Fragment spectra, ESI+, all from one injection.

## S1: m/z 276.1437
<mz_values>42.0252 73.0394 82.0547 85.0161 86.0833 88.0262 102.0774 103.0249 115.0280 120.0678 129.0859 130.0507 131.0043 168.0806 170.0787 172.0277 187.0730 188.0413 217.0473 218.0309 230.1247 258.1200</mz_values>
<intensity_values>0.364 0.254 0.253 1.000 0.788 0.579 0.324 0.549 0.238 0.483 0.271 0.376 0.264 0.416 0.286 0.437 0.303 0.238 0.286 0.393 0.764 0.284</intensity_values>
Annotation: Small ions: 73.0394 C2H5N2O+.

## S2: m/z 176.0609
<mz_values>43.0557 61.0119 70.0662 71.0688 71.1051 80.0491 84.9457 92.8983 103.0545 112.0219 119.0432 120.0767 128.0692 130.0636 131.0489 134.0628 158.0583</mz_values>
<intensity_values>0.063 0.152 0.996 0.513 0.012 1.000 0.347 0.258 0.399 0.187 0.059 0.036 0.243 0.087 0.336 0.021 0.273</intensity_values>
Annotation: Unassigned.

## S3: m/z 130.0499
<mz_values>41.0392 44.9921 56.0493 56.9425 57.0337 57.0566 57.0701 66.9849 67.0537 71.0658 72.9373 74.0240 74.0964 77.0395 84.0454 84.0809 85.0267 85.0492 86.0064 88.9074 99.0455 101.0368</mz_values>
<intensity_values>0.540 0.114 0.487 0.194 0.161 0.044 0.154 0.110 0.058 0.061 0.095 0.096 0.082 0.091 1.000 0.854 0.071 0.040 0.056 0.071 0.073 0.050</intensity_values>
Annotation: Likely formula C5H7NO3 ([M+H]+, ion C5H8NO3+).

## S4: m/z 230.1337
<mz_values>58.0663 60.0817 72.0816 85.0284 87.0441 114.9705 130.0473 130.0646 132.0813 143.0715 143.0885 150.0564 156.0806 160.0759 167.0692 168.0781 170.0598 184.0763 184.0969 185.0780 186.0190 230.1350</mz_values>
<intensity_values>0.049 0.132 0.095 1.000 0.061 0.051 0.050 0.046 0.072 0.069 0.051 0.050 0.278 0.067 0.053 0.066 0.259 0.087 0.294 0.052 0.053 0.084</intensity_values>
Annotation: No annotation.

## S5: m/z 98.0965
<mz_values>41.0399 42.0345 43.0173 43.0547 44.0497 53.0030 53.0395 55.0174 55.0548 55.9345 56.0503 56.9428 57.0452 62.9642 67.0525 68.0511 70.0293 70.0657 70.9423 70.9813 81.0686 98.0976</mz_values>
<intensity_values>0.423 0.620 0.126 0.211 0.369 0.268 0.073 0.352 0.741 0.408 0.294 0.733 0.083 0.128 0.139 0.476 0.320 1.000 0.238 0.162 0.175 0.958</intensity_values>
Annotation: Likely formula C6H11N ([M+H]+, ion C6H12N+).

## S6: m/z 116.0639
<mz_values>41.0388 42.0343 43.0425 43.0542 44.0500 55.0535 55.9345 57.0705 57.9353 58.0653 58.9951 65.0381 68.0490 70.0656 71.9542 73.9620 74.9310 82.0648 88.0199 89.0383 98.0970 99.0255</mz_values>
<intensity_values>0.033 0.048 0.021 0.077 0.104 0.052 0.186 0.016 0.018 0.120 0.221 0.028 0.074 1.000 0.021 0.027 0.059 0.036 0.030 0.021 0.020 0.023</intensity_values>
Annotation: Small ions: 43.0542 C3H7+.

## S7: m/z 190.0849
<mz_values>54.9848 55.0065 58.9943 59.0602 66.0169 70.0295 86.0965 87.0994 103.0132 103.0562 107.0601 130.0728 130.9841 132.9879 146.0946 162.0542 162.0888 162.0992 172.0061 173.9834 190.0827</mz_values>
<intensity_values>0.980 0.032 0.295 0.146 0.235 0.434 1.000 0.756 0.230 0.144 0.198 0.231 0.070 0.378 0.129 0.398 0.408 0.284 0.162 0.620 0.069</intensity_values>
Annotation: Losses from the precursor: CO to 162.0888, C2H4 to 162.0542, CO2 to 146.0946. Small ions: 86.0965 C5H12N+, 59.0602 C2H7N2+. Commonly read as 86.0965 (leucine or isoleucine immonium), though other structures fit.

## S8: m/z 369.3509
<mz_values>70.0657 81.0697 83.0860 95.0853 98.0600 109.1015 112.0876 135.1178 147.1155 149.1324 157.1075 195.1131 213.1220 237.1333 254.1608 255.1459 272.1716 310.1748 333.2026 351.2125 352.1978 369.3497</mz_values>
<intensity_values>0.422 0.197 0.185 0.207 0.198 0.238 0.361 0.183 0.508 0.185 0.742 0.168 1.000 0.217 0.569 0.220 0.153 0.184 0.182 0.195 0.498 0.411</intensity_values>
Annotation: Small ions: 149.1324 C11H17+, 109.1015 C8H13+, 98.0600 C5H8NO+, 95.0853 C7H11+, 81.0697 C6H9+.

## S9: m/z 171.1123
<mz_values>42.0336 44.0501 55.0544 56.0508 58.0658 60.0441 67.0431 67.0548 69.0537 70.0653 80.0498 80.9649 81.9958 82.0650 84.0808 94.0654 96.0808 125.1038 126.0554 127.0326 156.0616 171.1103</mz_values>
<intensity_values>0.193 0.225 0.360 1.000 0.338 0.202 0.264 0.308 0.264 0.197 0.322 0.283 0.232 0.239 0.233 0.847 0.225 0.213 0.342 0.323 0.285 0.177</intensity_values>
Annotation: Ion formula probably C8H15N2O2+.
Peak assignments: 42.0336 C2H4N+ loss of C6H11NO2; 44.0501 C2H6N+ loss of C6H9NO2; 55.0544 C4H7+ loss of C4H8N2O2; 58.0658 C3H8N+ loss of C5H7NO2; 60.0441 C2H6NO+ loss of C6H9NO; 67.0548 C5H7+ loss of C3H8N2O2; 70.0653 C4H8N+ loss of C4H7NO2; 80.0498 C5H6N+ loss of C3H9NO2; 82.0650 C5H8N+ loss of C3H7NO2; 84.0808 C5H10N+ loss of C3H5NO2; 94.0654 C6H8N+ loss of C2H7NO2; 96.0808 C6H10N+ loss of C2H5NO2; 126.0554 C6H8NO2+ loss of C2H7N

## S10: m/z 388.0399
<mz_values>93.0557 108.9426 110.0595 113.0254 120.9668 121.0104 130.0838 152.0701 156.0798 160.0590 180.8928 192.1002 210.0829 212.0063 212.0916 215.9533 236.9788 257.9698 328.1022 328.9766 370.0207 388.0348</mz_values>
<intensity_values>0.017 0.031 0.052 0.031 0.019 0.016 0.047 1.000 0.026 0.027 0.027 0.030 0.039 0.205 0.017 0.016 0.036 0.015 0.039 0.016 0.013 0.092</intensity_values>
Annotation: Small ions: 152.0701 C8H10NO2+, 110.0595 C6H8NO+.

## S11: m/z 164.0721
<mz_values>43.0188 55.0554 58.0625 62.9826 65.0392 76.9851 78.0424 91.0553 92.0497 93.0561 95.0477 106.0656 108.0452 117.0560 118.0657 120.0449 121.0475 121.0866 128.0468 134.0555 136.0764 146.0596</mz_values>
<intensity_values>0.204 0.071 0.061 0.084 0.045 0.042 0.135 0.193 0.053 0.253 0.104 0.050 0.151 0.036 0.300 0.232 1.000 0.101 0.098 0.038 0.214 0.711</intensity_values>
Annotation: Losses from the precursor: CO to 136.0764, CH2O2 to 118.0657. Small ions: 92.0497 C6H6N+.

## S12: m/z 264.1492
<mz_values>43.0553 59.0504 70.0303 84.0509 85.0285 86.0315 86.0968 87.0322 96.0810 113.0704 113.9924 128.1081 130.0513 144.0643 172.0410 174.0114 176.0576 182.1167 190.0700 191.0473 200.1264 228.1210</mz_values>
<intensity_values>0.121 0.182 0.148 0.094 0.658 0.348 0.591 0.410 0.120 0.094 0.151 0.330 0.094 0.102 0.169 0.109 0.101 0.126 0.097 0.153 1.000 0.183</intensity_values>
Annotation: Small ions: 113.0704 C5H9N2O+, 96.0810 C6H10N+, 85.0285 C4H5O2+.

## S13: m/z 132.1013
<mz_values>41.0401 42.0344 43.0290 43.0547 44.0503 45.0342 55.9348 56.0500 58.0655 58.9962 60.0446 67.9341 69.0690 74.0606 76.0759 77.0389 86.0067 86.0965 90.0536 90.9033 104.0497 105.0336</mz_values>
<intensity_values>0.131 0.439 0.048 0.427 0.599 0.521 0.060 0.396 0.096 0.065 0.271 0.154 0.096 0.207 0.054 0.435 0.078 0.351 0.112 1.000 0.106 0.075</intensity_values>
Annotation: Ion formula probably C6H14NO2+. A better scan would help confirm this.
Peak assignments: 42.0344 C2H4N+ loss of C4H10O2; 43.0547 C3H7+ loss of C3H7NO2; 44.0503 C2H6N+ loss of C4H8O2; 45.0342 C2H5O+ loss of C4H9NO; 56.0500 C3H6N+ loss of C3H8O2; 58.0655 C3H8N+ loss of C3H6O2; 60.0446 C2H6NO+ loss of C4H8O; 69.0690 C5H9+ loss of CH5NO2; 74.0606 C3H8NO+ loss of C3H6O; 76.0759 C3H10NO+ loss of C3H4O; 86.0965 C5H12N+ loss of CH2O2

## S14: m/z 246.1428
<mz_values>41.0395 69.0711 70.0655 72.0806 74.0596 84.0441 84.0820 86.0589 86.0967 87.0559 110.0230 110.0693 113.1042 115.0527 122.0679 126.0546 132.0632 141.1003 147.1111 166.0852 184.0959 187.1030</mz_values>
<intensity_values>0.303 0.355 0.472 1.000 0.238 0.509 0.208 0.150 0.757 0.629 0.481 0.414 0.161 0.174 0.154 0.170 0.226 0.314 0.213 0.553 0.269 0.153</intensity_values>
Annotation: Small ions: 126.0546 C6H8NO2+, 86.0967 C5H12N+, 84.0441 C4H6NO+, 74.0596 C3H8NO+, 72.0806 C4H10N+. Commonly read as 86.0967 (leucine or isoleucine immonium), 84.0441 (glutamate or glutamine fragment), though other structures fit.

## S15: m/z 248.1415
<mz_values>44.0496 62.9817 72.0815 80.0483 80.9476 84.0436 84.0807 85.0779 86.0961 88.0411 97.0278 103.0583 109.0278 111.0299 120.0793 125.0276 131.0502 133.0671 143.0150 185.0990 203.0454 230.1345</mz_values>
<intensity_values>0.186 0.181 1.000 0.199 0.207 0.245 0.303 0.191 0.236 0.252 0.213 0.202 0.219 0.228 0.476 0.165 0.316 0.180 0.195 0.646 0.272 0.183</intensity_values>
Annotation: Small ions: 86.0961 C5H12N+, 84.0807 C5H10N+, 44.0496 C2H6N+. Commonly read as 86.0961 (leucine or isoleucine immonium), 84.0807 (lysine or pipecolate immonium), though other structures fit.

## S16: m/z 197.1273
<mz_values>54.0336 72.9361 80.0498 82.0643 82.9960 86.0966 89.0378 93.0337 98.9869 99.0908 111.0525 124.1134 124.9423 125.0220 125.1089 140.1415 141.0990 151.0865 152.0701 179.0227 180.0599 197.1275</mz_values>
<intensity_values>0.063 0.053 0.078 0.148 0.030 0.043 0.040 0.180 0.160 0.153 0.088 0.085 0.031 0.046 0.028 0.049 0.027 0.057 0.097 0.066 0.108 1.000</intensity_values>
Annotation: Losses from the precursor: C2H7N to 152.0701. Small ions: 152.0701 C8H10NO2+, 151.0865 C8H11N2O+, 93.0337 C6H5O+, 86.0966 C5H12N+, 80.0498 C5H6N+, 54.0336 C3H4N+. Commonly read as 86.0966 (leucine or isoleucine immonium), though other structures fit.

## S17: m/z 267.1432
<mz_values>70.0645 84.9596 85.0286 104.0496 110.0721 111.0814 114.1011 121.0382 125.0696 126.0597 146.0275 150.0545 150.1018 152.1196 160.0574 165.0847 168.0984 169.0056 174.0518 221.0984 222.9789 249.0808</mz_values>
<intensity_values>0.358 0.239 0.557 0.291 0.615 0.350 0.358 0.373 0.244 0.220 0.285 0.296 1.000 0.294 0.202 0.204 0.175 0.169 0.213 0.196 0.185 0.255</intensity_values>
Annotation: Small ions: 85.0286 C4H5O2+.

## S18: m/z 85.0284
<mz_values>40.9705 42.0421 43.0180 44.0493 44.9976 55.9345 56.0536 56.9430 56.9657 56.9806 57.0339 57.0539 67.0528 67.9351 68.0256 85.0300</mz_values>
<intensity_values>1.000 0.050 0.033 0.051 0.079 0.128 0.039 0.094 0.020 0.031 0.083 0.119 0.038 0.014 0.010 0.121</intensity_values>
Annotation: Ion formula probably C4H5O2+. The call may need more than this one scan. Much of the strong signal is not assigned to this ion.

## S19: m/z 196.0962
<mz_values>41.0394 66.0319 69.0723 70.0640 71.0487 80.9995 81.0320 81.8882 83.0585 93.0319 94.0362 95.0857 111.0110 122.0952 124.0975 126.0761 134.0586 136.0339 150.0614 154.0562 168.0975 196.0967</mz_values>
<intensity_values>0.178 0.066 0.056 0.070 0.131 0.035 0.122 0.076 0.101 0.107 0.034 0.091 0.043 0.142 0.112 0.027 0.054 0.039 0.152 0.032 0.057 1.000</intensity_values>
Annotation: Losses from the precursor: C2H2O3 to 122.0952. Small ions: 95.0857 C7H11+, 71.0487 C4H7O+.

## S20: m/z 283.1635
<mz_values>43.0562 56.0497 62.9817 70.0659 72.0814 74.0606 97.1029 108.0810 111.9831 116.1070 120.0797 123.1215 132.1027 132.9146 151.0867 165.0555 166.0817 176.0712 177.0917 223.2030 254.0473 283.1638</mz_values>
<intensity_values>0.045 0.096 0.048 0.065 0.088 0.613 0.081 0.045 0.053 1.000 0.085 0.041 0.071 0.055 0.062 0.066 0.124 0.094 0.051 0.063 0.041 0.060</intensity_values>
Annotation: Small ions: 151.0867 C8H11N2O+, 116.1070 C6H14NO+, 56.0497 C3H6N+.

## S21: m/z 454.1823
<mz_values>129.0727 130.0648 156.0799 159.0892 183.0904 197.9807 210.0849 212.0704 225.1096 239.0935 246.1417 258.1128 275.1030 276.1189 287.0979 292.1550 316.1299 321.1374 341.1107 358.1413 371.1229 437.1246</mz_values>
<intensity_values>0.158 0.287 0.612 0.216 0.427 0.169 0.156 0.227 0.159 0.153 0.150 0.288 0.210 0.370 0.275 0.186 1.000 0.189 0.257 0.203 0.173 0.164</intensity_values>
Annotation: Small ions: 130.0648 C9H8N+. Commonly read as 130.0648 (indole methylene), though other structures fit.

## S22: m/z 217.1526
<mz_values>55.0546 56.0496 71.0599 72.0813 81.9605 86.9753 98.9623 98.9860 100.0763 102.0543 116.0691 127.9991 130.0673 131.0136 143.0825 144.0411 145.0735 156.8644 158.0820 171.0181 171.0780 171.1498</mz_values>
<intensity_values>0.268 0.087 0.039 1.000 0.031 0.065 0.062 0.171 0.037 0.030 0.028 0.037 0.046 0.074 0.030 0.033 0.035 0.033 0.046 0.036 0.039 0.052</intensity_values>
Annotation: Unknown.

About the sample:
Organism: Homo sapiens
Instrument: 6545 Q-TOF LC/MS
Study: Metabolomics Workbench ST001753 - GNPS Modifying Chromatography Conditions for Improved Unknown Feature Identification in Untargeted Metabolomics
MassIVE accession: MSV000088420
